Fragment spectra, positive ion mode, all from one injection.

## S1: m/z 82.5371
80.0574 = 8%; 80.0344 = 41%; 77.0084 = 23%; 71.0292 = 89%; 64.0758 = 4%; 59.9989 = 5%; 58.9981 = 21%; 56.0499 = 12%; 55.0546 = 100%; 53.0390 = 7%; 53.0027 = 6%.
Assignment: Unknown. tR 400 s.

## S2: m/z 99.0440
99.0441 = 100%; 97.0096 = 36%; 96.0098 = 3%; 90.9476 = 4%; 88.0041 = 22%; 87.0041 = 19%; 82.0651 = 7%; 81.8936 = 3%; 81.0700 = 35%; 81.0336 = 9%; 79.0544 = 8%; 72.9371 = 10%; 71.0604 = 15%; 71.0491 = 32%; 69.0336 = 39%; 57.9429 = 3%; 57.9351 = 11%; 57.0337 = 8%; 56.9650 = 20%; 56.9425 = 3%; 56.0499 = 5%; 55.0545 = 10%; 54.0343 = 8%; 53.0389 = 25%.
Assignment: Composition C5H7O2+; not identified further. tR 407 s.

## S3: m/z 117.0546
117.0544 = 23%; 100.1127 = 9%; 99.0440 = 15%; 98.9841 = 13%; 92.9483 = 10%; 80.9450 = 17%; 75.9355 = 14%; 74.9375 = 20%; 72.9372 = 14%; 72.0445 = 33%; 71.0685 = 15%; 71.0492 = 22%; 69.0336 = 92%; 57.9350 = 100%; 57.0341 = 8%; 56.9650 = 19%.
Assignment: Ion C5H9O3+, likely [M+H]+ of C5H8O3; structure open. tR 410 s.

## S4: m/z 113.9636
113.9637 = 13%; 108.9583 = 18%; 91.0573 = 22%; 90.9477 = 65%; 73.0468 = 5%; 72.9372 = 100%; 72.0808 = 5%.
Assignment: Reads as iron adduct ion (FeC2H4NO+). tR 409 s.

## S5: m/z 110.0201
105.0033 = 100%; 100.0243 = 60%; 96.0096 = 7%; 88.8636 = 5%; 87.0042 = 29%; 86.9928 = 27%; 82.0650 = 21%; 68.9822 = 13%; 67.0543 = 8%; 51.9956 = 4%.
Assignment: Not annotated. tR 403 s.

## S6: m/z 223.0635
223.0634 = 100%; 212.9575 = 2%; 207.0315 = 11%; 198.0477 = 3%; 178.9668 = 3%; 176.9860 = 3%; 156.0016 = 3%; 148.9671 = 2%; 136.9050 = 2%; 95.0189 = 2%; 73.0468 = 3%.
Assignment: Likely siloxane background ion. This scan alone may not settle the call. tR 399 s.

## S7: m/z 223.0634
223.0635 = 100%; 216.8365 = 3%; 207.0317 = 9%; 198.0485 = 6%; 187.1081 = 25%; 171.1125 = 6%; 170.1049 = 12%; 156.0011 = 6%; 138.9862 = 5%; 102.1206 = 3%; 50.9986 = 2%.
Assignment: Likely siloxane background ion. This scan alone may not settle the call. tR 406 s.

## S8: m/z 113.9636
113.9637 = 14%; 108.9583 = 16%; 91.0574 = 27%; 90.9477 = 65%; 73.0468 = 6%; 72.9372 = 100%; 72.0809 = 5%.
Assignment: Reads as iron adduct ion (FeC2H4NO+). tR 402 s.

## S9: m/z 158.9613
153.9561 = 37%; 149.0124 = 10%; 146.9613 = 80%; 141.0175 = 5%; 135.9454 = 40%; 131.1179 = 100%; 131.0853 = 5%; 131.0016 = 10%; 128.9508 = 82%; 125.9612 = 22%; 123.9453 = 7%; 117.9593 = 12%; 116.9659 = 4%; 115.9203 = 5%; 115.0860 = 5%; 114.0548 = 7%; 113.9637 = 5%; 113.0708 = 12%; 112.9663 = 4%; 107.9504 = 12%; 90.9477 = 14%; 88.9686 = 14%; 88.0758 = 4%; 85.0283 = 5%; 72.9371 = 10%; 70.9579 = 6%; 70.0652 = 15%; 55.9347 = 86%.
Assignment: Likely inorganic or metal-containing ion. tR 407 s.

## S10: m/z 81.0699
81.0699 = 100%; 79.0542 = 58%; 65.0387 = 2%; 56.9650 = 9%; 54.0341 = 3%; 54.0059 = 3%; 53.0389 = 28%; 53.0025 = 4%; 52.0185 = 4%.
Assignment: Composition C6H9+; not identified further. tR 409 s.

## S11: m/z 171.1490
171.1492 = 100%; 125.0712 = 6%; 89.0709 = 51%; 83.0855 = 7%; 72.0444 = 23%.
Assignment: Ion C9H19N2O+, likely [M+H]+ of C9H18N2O; structure open. tR 409 s.
Structure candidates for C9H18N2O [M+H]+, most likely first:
3-Cyclohexyl-1,1-dimethylurea, CN(C)C(=O)NC1CCCCC1 (0.28)
something else (0.72)
Peak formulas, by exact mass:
m/z 72.0444 C3H6NO+ (loss of C6H13N)
m/z 83.0855 C6H11+ (loss of C3H8N2O)
m/z 89.0709 C3H9N2O+ (loss of C6H10)
m/z 171.1492 C9H19N2O+ (precursor)

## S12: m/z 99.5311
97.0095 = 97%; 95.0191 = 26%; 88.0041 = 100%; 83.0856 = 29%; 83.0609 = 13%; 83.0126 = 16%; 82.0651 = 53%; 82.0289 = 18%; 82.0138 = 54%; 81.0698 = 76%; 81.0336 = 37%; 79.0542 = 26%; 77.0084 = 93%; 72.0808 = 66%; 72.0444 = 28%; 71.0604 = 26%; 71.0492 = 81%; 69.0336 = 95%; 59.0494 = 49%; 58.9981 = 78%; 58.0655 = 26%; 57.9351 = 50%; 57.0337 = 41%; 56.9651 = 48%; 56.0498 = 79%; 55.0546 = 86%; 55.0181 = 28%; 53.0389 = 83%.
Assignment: No confident match or formula. tR 409 s.

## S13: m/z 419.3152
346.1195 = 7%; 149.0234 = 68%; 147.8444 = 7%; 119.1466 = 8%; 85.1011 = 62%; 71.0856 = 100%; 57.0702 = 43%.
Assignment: Ion C26H43O4+, likely [M+H]+ of C26H42O4; structure open. Likely class: Benzene and substituted derivatives. tR 405 s.
Structure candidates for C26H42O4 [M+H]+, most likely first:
Diisononyl phthalate, CC(C)CCCCCCOC(=O)c1ccccc1C(=O)OCCCCCCC(C)C (0.30)
Bis(3,5,5-trimethylhexyl) phthalate, CC(CCOC(=O)c1ccccc1C(=O)OCCC(C)CC(C)(C)C)CC(C)(C)C (0.05)
bis(2,4-dimethylheptyl) benzene-1,2-dicarboxylate, CCCC(C)CC(C)COC(=O)c1ccccc1C(=O)OCC(C)CC(C)CCC (0.03)
something else (0.62)
Peak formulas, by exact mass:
m/z 57.0702 C4H9+
m/z 71.0856 C5H11+
m/z 85.1011 C6H13+
m/z 149.0234 C8H5O3+

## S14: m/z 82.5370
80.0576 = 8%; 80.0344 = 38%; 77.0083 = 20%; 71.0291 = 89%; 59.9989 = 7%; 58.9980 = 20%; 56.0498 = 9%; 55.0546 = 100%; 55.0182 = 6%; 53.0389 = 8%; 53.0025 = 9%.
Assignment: No annotation. tR 408 s.

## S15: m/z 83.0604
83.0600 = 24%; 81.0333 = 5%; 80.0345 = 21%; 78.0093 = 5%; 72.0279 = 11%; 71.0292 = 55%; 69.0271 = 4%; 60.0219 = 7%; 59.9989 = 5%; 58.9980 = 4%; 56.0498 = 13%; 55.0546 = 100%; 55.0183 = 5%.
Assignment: Ion C4H7N2+, likely [M+H]+ of C4H6N2; structure open. tR 410 s.

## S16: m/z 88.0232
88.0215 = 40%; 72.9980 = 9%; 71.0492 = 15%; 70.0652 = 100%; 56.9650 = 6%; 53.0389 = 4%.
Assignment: Not annotated. tR 405 s.

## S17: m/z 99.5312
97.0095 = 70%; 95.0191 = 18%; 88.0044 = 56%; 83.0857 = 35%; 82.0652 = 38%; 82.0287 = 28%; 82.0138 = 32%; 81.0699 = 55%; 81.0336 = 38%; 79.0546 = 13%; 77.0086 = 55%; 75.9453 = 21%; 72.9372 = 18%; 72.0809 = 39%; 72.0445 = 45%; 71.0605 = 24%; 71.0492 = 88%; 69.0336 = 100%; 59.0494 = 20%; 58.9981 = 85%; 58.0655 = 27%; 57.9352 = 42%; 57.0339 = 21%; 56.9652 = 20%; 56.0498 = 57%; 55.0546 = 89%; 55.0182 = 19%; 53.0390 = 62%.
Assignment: No confident match or formula. tR 401 s.

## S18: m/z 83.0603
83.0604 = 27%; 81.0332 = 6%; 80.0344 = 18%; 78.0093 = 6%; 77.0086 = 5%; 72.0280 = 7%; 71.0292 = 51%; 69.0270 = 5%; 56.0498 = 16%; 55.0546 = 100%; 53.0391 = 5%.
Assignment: Ion C4H7N2+, likely [M+H]+ of C4H6N2; structure open. tR 402 s.

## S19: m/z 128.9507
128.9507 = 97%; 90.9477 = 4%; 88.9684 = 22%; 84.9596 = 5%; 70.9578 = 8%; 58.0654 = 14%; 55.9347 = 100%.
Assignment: Likely inorganic or metal-containing ion. tR 406 s.

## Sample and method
Species: Homo sapiens
Preparation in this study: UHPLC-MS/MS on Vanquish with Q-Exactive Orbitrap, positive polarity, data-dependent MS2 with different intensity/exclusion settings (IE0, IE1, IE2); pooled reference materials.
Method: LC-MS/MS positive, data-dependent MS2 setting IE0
Material: serum (reference material SRM 909c)
Project: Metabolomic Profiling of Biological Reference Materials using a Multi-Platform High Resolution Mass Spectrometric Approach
